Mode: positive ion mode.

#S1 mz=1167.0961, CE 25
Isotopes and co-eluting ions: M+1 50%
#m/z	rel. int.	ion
81.0703	16	C6H9+
83.0859	10	C6H11+
95.0858	17	C7H11+
97.1015	12	C7H13+
109.1014	11	C8H13+
263.2365	10	C18H31O+
531.5493	12
601.5182	100
867.8145	92	C58H107O4+
869.8301	92	C58H109O4+
Call: Ion formula C76H144NO6+; adduct and structure open. RT = 18.5 min

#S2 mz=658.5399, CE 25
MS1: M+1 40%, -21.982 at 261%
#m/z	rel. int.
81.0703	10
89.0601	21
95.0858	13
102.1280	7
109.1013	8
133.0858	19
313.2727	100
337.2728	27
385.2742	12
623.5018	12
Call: Ion formula C41H72NO5+; adduct and structure open. RT = 18.5 min

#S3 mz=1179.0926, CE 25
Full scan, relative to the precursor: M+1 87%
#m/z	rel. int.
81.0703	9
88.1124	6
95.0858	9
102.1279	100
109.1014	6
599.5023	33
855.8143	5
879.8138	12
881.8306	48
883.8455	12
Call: Best ion formula, uncertain: C77H142NO6+. Class: Glycerolipids. The selected precursor is its M+2 isotope peak. RT = 18.5 min

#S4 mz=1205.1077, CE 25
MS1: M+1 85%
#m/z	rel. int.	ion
81.0702	24	C6H9+
95.0858	30	C7H11+
203.1792	23	C15H23+
597.4869	29
599.5012	24
625.5162	35
883.8450	100	C57H112NaO4+
905.8314	26	C59H110NaO4+
907.8456	40
909.8607	35	C59H114NaO4+
Call: Best ion formula, uncertain: C77H147NNaO6+. Another ion of the same compound would help confirm this. RT = 18.5 min

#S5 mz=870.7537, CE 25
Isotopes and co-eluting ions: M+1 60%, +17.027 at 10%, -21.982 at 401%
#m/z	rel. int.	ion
81.0703	12	C6H9+
95.0858	12	C7H11+
109.1012	8	C8H13+
123.1167	7	C9H15+
263.2362	9
573.4865	14	C37H65O4+
575.5018	100
577.5168	7
599.5023	54	C39H67O4+
601.5179	11	C39H69O4+
Call: Ion formula C55H100NO6+; adduct and structure open. RT = 18.5 min

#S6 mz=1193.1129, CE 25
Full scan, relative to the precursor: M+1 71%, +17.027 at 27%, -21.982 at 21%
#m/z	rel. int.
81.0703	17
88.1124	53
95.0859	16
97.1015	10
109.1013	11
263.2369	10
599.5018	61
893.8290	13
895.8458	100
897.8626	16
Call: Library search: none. No confident formula. Small ions: 109.1013 C8H13+, 97.1015 C7H13+, 95.0859 C7H11+, 88.1124 C5H14N+, 81.0703 C6H9+. RT = 18.5 min

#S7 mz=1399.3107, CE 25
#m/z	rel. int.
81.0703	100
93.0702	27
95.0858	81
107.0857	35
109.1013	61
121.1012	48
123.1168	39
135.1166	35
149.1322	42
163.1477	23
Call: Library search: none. No confident formula. Small ions: 149.1322 C11H17+, 135.1166 C10H15+, 123.1168 C9H15+, 121.1012 C9H13+, 109.1013 C8H13+, 107.0857 C8H11+, 95.0858 C7H11+, 93.0702 C7H9+, 81.0703 C6H9+. RT = 18.6 min

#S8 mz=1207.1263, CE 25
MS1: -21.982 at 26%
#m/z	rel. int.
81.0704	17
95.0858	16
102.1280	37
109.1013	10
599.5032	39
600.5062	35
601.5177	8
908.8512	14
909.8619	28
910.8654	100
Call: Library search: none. No confident formula. Small ions: 109.1013 C8H13+, 102.1280 C6H16N+, 95.0858 C7H11+, 81.0704 C6H9+. RT = 18.6 min

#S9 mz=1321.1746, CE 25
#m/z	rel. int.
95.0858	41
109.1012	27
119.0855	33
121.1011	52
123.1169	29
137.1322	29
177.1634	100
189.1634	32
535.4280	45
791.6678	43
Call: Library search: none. No confident formula. Small ions: 137.1322 C10H17+, 123.1169 C9H15+, 121.1011 C9H13+, 119.0855 C9H11+, 109.1012 C8H13+, 95.0858 C7H11+. RT = 18.6 min

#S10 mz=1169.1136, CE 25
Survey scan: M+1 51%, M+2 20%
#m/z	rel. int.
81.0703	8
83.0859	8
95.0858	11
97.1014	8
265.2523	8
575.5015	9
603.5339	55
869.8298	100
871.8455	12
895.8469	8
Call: Best ion formula, uncertain: C76H146NO6+. RT = 18.6 min

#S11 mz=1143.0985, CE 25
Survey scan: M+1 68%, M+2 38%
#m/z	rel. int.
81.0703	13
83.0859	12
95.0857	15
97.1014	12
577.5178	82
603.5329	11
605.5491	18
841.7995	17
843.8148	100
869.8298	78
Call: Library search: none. No confident formula. Small ions: 97.1014 C7H13+, 95.0857 C7H11+, 83.0859 C6H11+, 81.0703 C6H9+. RT = 18.6 min

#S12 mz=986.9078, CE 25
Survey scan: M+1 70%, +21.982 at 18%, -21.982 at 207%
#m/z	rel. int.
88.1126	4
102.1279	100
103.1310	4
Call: Best ion formula, uncertain: C63H120NO6+. This scan alone may not settle the call. RT = 18.6 min

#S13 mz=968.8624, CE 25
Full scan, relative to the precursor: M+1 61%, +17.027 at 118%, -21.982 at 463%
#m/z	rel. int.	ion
81.0703	10	C6H9+
88.1124	100	C5H14N+
91.0546	12	C7H7+
93.0701	7	C7H9+
95.0858	10	C7H11+
109.1014	7	C8H13+
131.0854	7	C10H11+
133.1010	6	C10H13+
623.5045	29
883.7699	10
Call: Best ion formula, uncertain: C60H115NNaO6+. Another ion of the same compound would help confirm this. RT = 18.7 min

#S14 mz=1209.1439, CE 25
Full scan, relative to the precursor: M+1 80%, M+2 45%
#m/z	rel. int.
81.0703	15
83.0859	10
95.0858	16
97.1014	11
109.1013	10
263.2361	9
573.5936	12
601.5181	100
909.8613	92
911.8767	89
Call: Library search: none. No confident formula. Small ions: 109.1013 C8H13+, 97.1014 C7H13+, 95.0858 C7H11+, 83.0859 C6H11+, 81.0703 C6H9+. RT = 18.7 min

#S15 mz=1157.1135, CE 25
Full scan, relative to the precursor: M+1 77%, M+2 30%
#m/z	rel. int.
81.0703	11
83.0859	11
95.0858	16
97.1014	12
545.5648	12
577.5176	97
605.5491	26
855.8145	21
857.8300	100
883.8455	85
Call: Ion formula C75H146NO6+; adduct and structure open. RT = 18.7 min

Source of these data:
Acquired on: Thermo Q Exactive Plus Orbitrap
Study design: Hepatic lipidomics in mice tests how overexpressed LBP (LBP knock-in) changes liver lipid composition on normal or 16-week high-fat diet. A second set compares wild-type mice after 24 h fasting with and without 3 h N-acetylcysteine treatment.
Run type: pooled QC
Method: positive mode, reversed phase C18
Sample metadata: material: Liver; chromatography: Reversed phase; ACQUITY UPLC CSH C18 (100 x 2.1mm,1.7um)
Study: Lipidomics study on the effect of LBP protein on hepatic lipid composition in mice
